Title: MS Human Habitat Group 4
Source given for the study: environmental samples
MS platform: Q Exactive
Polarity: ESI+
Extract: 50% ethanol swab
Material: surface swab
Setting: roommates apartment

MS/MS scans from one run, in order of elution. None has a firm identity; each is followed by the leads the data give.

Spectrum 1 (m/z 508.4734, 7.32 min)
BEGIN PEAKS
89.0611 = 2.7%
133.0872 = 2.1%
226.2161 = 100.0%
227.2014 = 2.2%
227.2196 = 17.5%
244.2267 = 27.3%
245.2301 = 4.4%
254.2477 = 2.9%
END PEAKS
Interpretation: Likely formula C32H61NO3 ([M+H]+, ion C32H62NO3+).
Chance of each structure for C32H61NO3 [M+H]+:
CCCCCCCCC=CCCCCCCCC(=O)OCCNC(=O)CCCCCCCCCCC (in silico) 11%
other 89%
Peak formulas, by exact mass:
244.2267: C14H30NO2+
226.2161: C14H28NO+

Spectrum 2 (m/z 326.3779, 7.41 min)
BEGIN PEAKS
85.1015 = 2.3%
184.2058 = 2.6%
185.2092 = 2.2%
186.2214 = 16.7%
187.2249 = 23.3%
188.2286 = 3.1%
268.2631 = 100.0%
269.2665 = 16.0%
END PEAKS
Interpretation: Ion formula probably C22H48N+. Much of the strong signal is not assigned to this ion.

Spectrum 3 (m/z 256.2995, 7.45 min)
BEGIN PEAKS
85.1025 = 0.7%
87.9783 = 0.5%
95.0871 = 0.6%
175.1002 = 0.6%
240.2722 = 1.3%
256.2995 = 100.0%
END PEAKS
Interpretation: Ion formula probably C17H38N+.

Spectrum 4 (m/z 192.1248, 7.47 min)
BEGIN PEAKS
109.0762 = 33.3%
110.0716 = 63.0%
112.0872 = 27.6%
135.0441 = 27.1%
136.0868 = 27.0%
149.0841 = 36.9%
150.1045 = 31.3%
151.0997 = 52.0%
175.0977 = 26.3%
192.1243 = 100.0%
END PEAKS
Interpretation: Ion formula C9H14N5+; adduct and structure open.

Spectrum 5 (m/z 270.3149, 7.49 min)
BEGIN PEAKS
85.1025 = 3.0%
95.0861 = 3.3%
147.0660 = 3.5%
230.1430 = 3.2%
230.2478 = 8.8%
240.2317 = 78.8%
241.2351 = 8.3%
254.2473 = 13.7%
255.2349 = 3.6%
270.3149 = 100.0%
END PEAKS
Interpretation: Ion formula probably C18H40N+. This spectrum alone may not be enough to confirm it.

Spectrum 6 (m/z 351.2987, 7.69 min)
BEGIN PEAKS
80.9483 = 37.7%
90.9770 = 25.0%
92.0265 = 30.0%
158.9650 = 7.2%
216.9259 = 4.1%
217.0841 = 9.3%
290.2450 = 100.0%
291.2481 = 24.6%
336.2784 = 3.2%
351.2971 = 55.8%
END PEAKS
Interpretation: Ion formula probably C19H40N2NaO2+. Another ion of the same compound would help confirm this.

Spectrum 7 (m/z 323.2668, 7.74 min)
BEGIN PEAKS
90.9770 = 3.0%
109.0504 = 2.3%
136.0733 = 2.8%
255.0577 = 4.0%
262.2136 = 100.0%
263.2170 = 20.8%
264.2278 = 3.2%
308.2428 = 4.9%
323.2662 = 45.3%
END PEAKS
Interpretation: Likely lauramidopropyl dimethylamine oxide, CCCCCCCCCCCC(=O)NCCC[N+](C)(C)[O-] or a close isomer (C17H36N2O2, [M+Na]+). Class: Fatty Acyls. Another ion of the same compound would help confirm this.
Peak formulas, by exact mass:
323.2662: C17H36N2NaO2+ precursor
262.2136: C15H29NNaO+ (C2H7NO lost)

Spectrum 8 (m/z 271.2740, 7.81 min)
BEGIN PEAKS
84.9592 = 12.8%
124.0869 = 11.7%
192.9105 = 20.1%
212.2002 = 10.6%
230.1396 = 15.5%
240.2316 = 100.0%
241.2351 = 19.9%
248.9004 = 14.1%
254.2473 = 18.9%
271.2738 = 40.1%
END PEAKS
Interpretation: Tentatively putrescine-C12:0, CCCCCCCCCCCC(=O)NCCCCN or a related isomer (C16H34N2O, [M+H]+).
Peak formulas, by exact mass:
271.2738: C16H35N2O+ precursor
254.2473: C16H32NO+ (NH3 lost)
240.2316: C15H30NO+ (CH5N lost)
212.2002: C13H26NO+ (C3H9N lost)
